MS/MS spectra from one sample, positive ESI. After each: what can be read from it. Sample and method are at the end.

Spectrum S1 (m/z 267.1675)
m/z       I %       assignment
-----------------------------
70.066    32.4      C4H8N+
72.081    26.1      C4H10N+
74.060    15.4      C3H8NO+
84.081    50.7      C5H10N+
86.097    62.5      C5H12N+
116.071   15.8      C5H10NO2+
120.081   29.6
154.084   26.6      C6H13NNaO2+
221.129   23.0
267.169   100.0     precursor
Tentatively Leucylleucine, CC(C)CC(N)C(=O)NC(CC(C)C)C(=O)O or a related isomer (C12H24N2O3, [M+Na]+). Class: Carboxylic acids and derivatives. Confidence 0.57. Eluted at 1.6 min.
Candidates for C12H24N2O3 [M+Na]+, with the chance of each: 0.06 Isoleucylisoleucine, CCC(C)C(N)C(=O)NC(C(=O)O)C(C)CC | 0.04 H-Ile-Leu-OH, CCC(C)C(N)C(=O)NC(CC(C)C)C(=O)O | 0.04 Leucylleucine, CC(C)CC(N)C(=O)NC(CC(C)C)C(=O)O | 0.86 something else

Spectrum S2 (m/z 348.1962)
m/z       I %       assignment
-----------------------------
70.066    11.3      C4H8N+
72.081    100.0     C4H10N+
84.081    13.7      C5H10N+
86.097    15.7      C5H12N+
116.071   5.9       C5H10NO2+
150.059   13.7      C5H12NO2S+
171.149   73.8      C9H19N2O+
172.153   6.7
199.144   32.8      C10H19N2O2+
249.127   6.9       C10H21N2O3S+
Tentatively Val-Val-Met, CSCCC(NC(=O)C(NC(=O)C(N)C(C)C)C(C)C)C(=O)O or a related isomer (C15H29N3O4S, [M+H]+). Confidence 0.55. Eluted at 1.7 min.
Candidates for C15H29N3O4S [M+H]+, with the chance of each: 0.55 Val-Val-Met, CSCCC(NC(=O)C(NC(=O)C(N)C(C)C)C(C)C)C(=O)O | 0.45 something else

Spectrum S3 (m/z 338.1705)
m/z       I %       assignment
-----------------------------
70.066    36.4      C4H8N+
72.081    35.0      C4H10N+
74.060    33.5      C3H8NO+
84.081    66.2      C5H10N+
86.097    66.0      C5H12N+
100.076   31.2      C5H10NO+
120.081   48.3
145.097   100.0     C6H13N2O2+
166.086   45.5      C9H12NO2+
173.092   60.3      C7H13N2O3+
Tentatively Thr-Ala-Phe, CC(NC(=O)C(N)C(C)O)C(=O)NC(Cc1ccccc1)C(=O)O or a related isomer (C16H23N3O5, [M+H]+). Confidence 0.52. Eluted at 1.6 min.
Candidates for C16H23N3O5 [M+H]+, with the chance of each: 0.27 Thr-Ala-Phe, CC(NC(=O)C(N)C(C)O)C(=O)NC(Cc1ccccc1)C(=O)O | 0.05 Ala-Thr-Phe, CC(N)C(=O)NC(C(=O)NC(Cc1ccccc1)C(=O)O)C(C)O | 0.68 something else

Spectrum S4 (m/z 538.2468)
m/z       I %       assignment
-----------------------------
70.066    57.2      C4H8N+
72.081    45.4      C4H10N+
84.045    28.2      C4H6NO+
84.081    68.8      C5H10N+
86.097    100.0     C5H12N+
102.055   21.7      C4H8NO2+
110.072   20.3      C5H8N3+
116.071   29.3      C5H10NO2+
129.103   21.5
136.076   35.3      C8H10NO+
Tentative composition C24H36N5O9+. A better scan would help confirm this. Confidence 0.65. Eluted at 1.6 min.
Candidates for C24H35N5O9 [M+H]+, with the chance of each: 0.11 CC(C)C(NC(=O)C(CCC(=O)O)NC(=O)C(Cc1ccc(O)cc1)NC(=O)C(N)CCC(N)=O)C(=O)O (in silico) | 0.89 something else

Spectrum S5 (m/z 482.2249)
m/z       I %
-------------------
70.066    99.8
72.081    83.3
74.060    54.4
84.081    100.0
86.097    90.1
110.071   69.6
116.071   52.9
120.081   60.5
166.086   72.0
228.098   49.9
Low-mass fragments fit 116.071 C5H10NO2+, 86.097 C5H12N+, 84.081 C5H10N+, 74.060 C3H8NO+, 72.081 C4H10N+, 70.066 C4H8N+. Possible markers: 86.097 (leucine or isoleucine immonium), 84.081 (lysine or pipecolate immonium), 70.066 (proline immonium). Eluted at 1.6 min.

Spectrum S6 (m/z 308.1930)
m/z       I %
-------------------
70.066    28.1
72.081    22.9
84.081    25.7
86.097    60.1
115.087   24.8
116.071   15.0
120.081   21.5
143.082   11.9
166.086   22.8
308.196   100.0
Low-mass fragments fit 143.082 C6H11N2O2+, 116.071 C5H10NO2+, 115.087 C5H11N2O+, 86.097 C5H12N+, 84.081 C5H10N+, 72.081 C4H10N+, 70.066 C4H8N+. Possible markers: 86.097 (leucine or isoleucine immonium), 84.081 (lysine or pipecolate immonium), 70.066 (proline immonium). Ranked ion formulas (unconfirmed): C11H26N5O5+, score 0.43. Eluted at 1.6 min.

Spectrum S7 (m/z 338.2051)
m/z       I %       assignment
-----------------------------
70.066    30.7      C4H8N+
72.081    29.5      C4H10N+
84.081    47.2      C5H10N+
86.097    49.7      C5H12N+
120.081   14.3
129.102   21.5
234.124   74.8
235.127   15.8
239.137   32.5      C10H20N2NaO3+
338.206   100.0     precursor
C15H29N3NaO4+; most likely C15H29N3O4 as [M+Na]+. No structure assigned. A better scan would help confirm this. Confidence 0.86. Eluted at 1.7 min.

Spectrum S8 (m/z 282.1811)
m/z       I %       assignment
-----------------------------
70.066    59.6      C4H8N+
72.081    49.2      C4H10N+
82.065    66.5      C5H8N+
84.081    100.0     C5H10N+
86.097    80.7      C5H12N+
89.060    99.4
114.092   51.4      C6H12NO+
120.081   44.4
238.192   83.3      C13H24N3O+
282.181   66.0      precursor
Tentative composition C14H24N3O3+. A better scan would help confirm this. Confidence 0.62. Eluted at 1.6 min.

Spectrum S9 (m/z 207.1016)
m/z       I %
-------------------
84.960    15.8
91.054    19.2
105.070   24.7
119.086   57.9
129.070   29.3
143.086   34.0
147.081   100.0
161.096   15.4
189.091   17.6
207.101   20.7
Precursor loses H2O to 189.091, CH2O2 to 161.096, C2H4O2 to 147.081, CH2O2 + H2O to 143.086. Low-mass fragments fit 143.086 C11H11+, 129.070 C10H9+, 119.086 C9H11+, 105.070 C8H9+, 91.054 C7H7+. Possible markers: 91.054 (benzyl or tropylium). Eluted at 1.5 min.

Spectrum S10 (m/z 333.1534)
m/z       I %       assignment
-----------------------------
70.066    51.5      C4H8N+
72.081    26.4      C4H10N+
84.081    45.9      C5H10N+
86.097    83.7      C5H12N+
120.081   23.1
149.060   76.9      C9H9O2+
187.108   19.3      C8H15N2O3+
187.144   100.0
215.139   21.7
315.145   18.3      C16H19N4O3+
The ion is C16H21N4O4+. Confidence 0.92. Eluted at 1.7 min.

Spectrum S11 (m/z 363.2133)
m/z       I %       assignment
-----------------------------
72.081    28.3      C4H10N+
84.081    10.6      C5H10N+
86.097    8.7       C5H12N+
150.092   46.7      C9H12NO+
152.107   13.3      C9H14NO+
168.102   11.0      C9H14NO2+
186.113   44.8      C9H16NO3+
309.180   100.0     C16H25N2O4+
310.184   20.6
345.203   10.4      C16H29N2O6+
C16H31N2O7+; most likely C16H30N2O7 as [M+H]+. No structure assigned. Confidence 0.74. Eluted at 1.6 min.

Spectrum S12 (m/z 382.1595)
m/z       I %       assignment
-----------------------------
70.066    35.9      C4H8N+
72.081    36.3      C4H10N+
74.060    34.1      C3H8NO+
84.081    52.5      C5H10N+
86.097    37.4      C5H12N+
120.081   62.5
166.086   68.3      C9H12NO2+
171.077   53.5      C7H11N2O3+
189.087   100.0     C7H13N2O4+
217.082   85.2      C8H13N2O5+
Tentatively Asp-Thr-Phe, CC(O)C(NC(=O)C(N)CC(=O)O)C(=O)NC(Cc1ccccc1)C(=O)O or a related isomer (C17H23N3O7, [M+H]+). Class: Polypeptides. Confidence 0.52. Eluted at 1.5 min.
Candidates for C17H23N3O7 [M+H]+, with the chance of each: 0.13 Thr-Asp-Phe, CC(O)C(N)C(=O)NC(CC(=O)O)C(=O)NC(Cc1ccccc1)C(=O)O | 0.05 Asp-Thr-Phe, CC(O)C(NC(=O)C(N)CC(=O)O)C(=O)NC(Cc1ccccc1)C(=O)O | 0.82 something else

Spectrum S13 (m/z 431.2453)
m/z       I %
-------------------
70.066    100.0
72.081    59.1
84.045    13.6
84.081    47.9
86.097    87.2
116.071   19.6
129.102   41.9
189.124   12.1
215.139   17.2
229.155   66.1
Low-mass fragments fit 116.071 C5H10NO2+, 86.097 C5H12N+, 84.081 C5H10N+, 84.045 C4H6NO+, 72.081 C4H10N+, 70.066 C4H8N+. Possible markers: 86.097 (leucine or isoleucine immonium), 84.081 (lysine or pipecolate immonium), 70.066 (proline immonium). Eluted at 1.7 min.

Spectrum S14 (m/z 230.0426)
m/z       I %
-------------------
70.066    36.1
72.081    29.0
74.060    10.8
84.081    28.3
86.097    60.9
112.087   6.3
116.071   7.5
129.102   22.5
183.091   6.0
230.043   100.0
Tentative composition C10H9NNaO4+. Another ion of the same compound would help confirm this. Eluted at 1.7 min.

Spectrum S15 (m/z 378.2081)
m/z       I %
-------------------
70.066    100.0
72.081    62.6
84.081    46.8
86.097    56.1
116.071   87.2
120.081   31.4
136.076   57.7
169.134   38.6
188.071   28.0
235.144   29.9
Low-mass fragments fit 116.071 C5H10NO2+, 86.097 C5H12N+, 84.081 C5H10N+, 72.081 C4H10N+, 70.066 C4H8N+. Possible markers: 86.097 (leucine or isoleucine immonium), 84.081 (lysine or pipecolate immonium), 70.066 (proline immonium). Eluted at 1.6 min.

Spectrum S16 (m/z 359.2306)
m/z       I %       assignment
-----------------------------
70.066    29.1      C4H8N+
72.081    33.9      C4H10N+
84.081    20.8      C5H10N+
86.097    100.0     C5H12N+
116.071   13.3      C5H10NO2+
118.086   25.0      C5H12NO2+
129.102   14.3
196.145   23.0      C10H18N3O+
197.129   20.5      C10H17N2O2+
199.181   24.2      C11H23N2O+
Tentatively Gln-Val-Leu, CC(C)CC(NC(=O)C(NC(=O)C(N)CCC(N)=O)C(C)C)C(=O)O or a related isomer (C16H30N4O5, [M+H]+). Confidence 0.51. Eluted at 1.6 min.
Candidates for C16H30N4O5 [M+H]+, with the chance of each: 0.17 Gln-Val-Leu, CC(C)CC(NC(=O)C(NC(=O)C(N)CCC(N)=O)C(C)C)C(=O)O | 0.10 Gln-Val-Ile, CCC(C)C(NC(=O)C(NC(=O)C(N)CCC(N)=O)C(C)C)C(=O)O | 0.05 Gln-Leu-Val, CC(C)CC(NC(=O)C(N)CCC(N)=O)C(=O)NC(C(=O)O)C(C)C | 0.68 something else

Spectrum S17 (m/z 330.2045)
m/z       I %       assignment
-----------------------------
70.066    100.0     C4H8N+
72.081    50.5      C4H10N+
74.060    20.2      C3H8NO+
84.081    46.9      C5H10N+
86.097    78.1      C5H12N+
116.071   89.9      C5H10NO2+
129.102   26.2
171.113   18.5      C8H15N2O2+
187.144   72.3      C9H19N2O2+
229.155   41.0      C11H21N2O3+
C15H28N3O5+; most likely C15H27N3O5 as [M+H]+. No structure assigned. Class: Carboxylic acids and derivatives. Confidence 0.97. Eluted at 1.5 min.
Candidates for C15H27N3O5 [M+H]+, with the chance of each: 0.18 Thr-Ile-Pro, CCC(C)C(NC(=O)C(N)C(C)O)C(=O)N1CCCC1C(=O)O | 0.04 Thr-Pro-Ile, CCC(C)C(NC(=O)C1CCCN1C(=O)C(N)C(C)O)C(=O)O | 0.78 something else

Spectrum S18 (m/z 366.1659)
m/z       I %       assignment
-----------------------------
70.066    28.1      C4H8N+
72.081    29.3      C4H10N+
84.081    39.6      C5H10N+
86.097    47.4      C5H12N+
102.055   61.5      C4H8NO2+
120.081   80.6
155.082   44.2      C7H11N2O2+
166.086   64.6      C9H12NO2+
173.092   100.0     C7H13N2O3+
201.087   55.3      C8H13N2O4+
Tentatively Glu-Ala-Phe, CC(NC(=O)C(N)CCC(=O)O)C(=O)NC(Cc1ccccc1)C(=O)O or a related isomer (C17H23N3O6, [M+H]+). Confidence 0.52. Eluted at 1.6 min.
Candidates for C17H23N3O6 [M+H]+, with the chance of each: 0.42 Glu-Ala-Phe, CC(NC(=O)C(N)CCC(=O)O)C(=O)NC(Cc1ccccc1)C(=O)O | 0.58 something else

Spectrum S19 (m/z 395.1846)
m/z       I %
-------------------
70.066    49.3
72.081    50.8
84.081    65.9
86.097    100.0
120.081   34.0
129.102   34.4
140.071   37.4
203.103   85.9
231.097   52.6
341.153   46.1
Precursor loses 3 H2O to 341.153. Low-mass fragments fit 86.097 C5H12N+, 84.081 C5H10N+, 72.081 C4H10N+, 70.066 C4H8N+. Possible markers: 86.097 (leucine or isoleucine immonium), 84.081 (lysine or pipecolate immonium), 70.066 (proline immonium). Ranked ion formulas (unconfirmed): C16H31N2O7S+, score 0.19. Eluted at 1.6 min.

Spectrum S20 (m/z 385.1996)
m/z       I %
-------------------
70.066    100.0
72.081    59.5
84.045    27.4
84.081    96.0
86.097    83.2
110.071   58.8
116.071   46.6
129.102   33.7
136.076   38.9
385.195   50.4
Low-mass fragments fit 116.071 C5H10NO2+, 86.097 C5H12N+, 84.081 C5H10N+, 84.045 C4H6NO+, 72.081 C4H10N+, 70.066 C4H8N+. Possible markers: 86.097 (leucine or isoleucine immonium), 84.081 (lysine or pipecolate immonium), 84.045 (glutamate or glutamine fragment). Eluted at 1.6 min.

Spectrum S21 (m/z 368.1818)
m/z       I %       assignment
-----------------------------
70.066    59.4      C4H8N+
72.081    41.7      C4H10N+
74.060    40.8      C3H8NO+
84.081    75.0      C5H10N+
86.097    56.6      C5H12N+
120.081   50.0
130.086   100.0
157.097   40.6      C7H13N2O2+
175.108   72.9      C7H15N2O3+
203.103   62.6      C8H15N2O4+
Tentatively Thr-Thr-Phe, CC(O)C(N)C(=O)NC(C(=O)NC(Cc1ccccc1)C(=O)O)C(C)O or a related isomer (C17H25N3O6, [M+H]+). Class: Polypeptides. Confidence 0.67. Eluted at 1.6 min.
Candidates for C17H25N3O6 [M+H]+, with the chance of each: 0.67 Thr-Thr-Phe, CC(O)C(N)C(=O)NC(C(=O)NC(Cc1ccccc1)C(=O)O)C(C)O | 0.33 something else

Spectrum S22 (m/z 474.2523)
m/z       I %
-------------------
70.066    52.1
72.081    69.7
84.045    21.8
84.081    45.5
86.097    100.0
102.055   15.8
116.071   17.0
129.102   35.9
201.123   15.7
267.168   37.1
Low-mass fragments fit 116.071 C5H10NO2+, 102.055 C4H8NO2+, 86.097 C5H12N+, 84.081 C5H10N+, 84.045 C4H6NO+, 72.081 C4H10N+, 70.066 C4H8N+. Possible markers: 86.097 (leucine or isoleucine immonium), 84.081 (lysine or pipecolate immonium), 84.045 (glutamate or glutamine fragment). Eluted at 1.6 min.

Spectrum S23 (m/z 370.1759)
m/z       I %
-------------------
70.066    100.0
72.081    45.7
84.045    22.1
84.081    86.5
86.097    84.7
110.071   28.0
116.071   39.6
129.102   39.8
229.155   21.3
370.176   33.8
Ranked ion formulas (unconfirmed): C20H24N3O4+, score 0.64. Top candidate: [M+H]+ of C20H23N3O4. If C20H24N3O4+: main product ions: 116.071 C5H10NO2+, 110.071 C5H8N3+, 86.097 C5H12N+, 84.081 C5H10N+, 84.045 C4H6NO+, 72.081 C4H10N+, 70.066 C4H8N+. Eluted at 1.7 min.

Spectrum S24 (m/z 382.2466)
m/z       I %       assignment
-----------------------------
70.066    11.1      C4H8N+
72.081    8.4       C4H10N+
84.081    14.9      C5H10N+
86.097    30.1      C5H12N+
110.071   100.0     C5H8N3+
138.066   9.5       C6H8N3O+
178.134   23.6      C10H16N3+
223.156   68.4      C11H19N4O+
251.150   43.4      C12H19N4O2+
382.246   13.6      precursor
Tentatively CCC(C)C(NC(=O)C(Cc1cnc[nH]1)NC(=O)C(N)CC(C)C)C(=O)O or a related isomer (C18H31N5O4, [M+H]+). Class: Polypeptides. Confidence 0.52. Eluted at 1.6 min.

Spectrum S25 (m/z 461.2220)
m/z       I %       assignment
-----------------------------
72.081    68.4      C4H10N+
84.045    32.5      C4H6NO+
84.081    36.9      C5H10N+
86.097    100.0     C5H12N+
102.055   49.9      C4H8NO2+
132.102   42.6      C6H14NO2+
173.092   66.1      C7H13N2O3+
197.129   35.9      C10H17N2O2+
201.087   61.8      C8H13N2O4+
243.134   80.0      C11H19N2O4+
Tentative composition C19H33N4O9+. A better scan would help confirm this. Confidence 0.69. Eluted at 1.5 min.

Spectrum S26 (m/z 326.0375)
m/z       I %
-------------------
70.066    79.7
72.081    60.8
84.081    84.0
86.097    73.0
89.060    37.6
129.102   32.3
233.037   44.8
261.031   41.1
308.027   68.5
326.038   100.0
Tentative composition C11H12N5O3S2+. Eluted at 1.5 min.

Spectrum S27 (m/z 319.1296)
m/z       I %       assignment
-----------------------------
70.066    87.8      C4H8N+
72.081    46.8      C4H10N+
84.081    99.2      C5H10N+
86.097    97.5      C5H12N+
116.071   48.2      C5H10NO2+
170.060   52.6      C11H8NO+
188.071   49.0      C11H10NO2+
211.087   92.9      C13H11N2O+
301.118   87.8      C16H17N2O4+
319.129   100.0     precursor
Tentative composition C16H19N2O5+. A better scan would help confirm this. Confidence 0.72. Eluted at 1.6 min.
Candidates for C16H18N2O5 [M+H]+, with the chance of each: 0.07 1-(9H-pyrido[3,4-b]indol-1-yl)pentane-1,2,3,4,5-pentol, OCC(O)C(O)C(O)C(O)c1nccc2c1[nH]c1ccccc12 (in silico) | 0.04 OCc1cc2c([nH]c3ccccc32)c(C(O)C(O)C(O)CO)n1 | 0.03 1-(1H-perimidin-2-yl)pentane-1,2,3,4,5-pentol, OCC(O)C(O)C(O)C(O)C1=Nc2cccc3cccc(c23)N1 | 0.86 something else

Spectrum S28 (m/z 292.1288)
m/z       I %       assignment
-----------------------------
60.045    20.7      C2H6NO+
70.066    14.3      C4H8N+
84.081    13.9      C5H10N+
86.097    16.6      C5H12N+
146.060   11.4      C9H8NO+
188.071   100.0     C11H10NO2+
189.074   13.9
205.097   49.2      C11H13N2O2+
246.124   12.0      C13H16N3O2+
292.129   18.7      precursor
[M+H]+ of C14H17N3O4; probably NC(CO)C(=O)NC(Cc1c[nH]c2ccccc12)C(=O)O or a near isomer. Class: Carboxylic acids and derivatives. Confidence 0.73. Eluted at 1.6 min.
Candidates for C14H17N3O4 [M+H]+, with the chance of each: 0.73 NC(CO)C(=O)NC(Cc1c[nH]c2ccccc12)C(=O)O | 0.27 something else

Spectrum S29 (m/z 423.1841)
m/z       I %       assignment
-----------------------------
70.066    58.9      C4H8N+
72.081    66.8      C4H10N+
84.045    73.1      C4H6NO+
84.081    76.8      C5H10N+
86.097    68.8      C5H12N+
102.055   27.6      C4H8NO2+
120.081   93.1
129.102   33.1
166.086   100.0     C9H12NO2+
212.103   45.2      C9H14N3O3+
C19H27N4O7+; most likely C19H26N4O7 as [M+H]+. No structure assigned. Confidence 0.99. Eluted at 1.6 min.
Candidates for C19H26N4O7 [M+H]+, with the chance of each: 0.27 Gln-Glu-Phe, NC(=O)CCC(N)C(=O)NC(CCC(=O)O)C(=O)NC(Cc1ccccc1)C(=O)O | 0.10 Glu-Gln-Phe, NC(=O)CCC(NC(=O)C(N)CCC(=O)O)C(=O)NC(Cc1ccccc1)C(=O)O | 0.63 something else

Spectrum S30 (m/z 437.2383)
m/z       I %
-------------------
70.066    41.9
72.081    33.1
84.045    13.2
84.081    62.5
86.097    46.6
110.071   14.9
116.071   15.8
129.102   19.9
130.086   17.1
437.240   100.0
Low-mass fragments fit 116.071 C5H10NO2+, 86.097 C5H12N+, 84.081 C5H10N+, 84.045 C4H6NO+, 72.081 C4H10N+, 70.066 C4H8N+. Possible markers: 86.097 (leucine or isoleucine immonium), 84.081 (lysine or pipecolate immonium), 84.045 (glutamate or glutamine fragment). Eluted at 1.5 min.

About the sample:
Organism or sample type: Mus musculus
Instrument: Q Exactive
Material: feces
Strain: C57BL/6N
Method: C18 UHPLC, Q Exactive, positive mode
Project: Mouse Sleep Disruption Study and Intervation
Keywords: Sleep Disruption
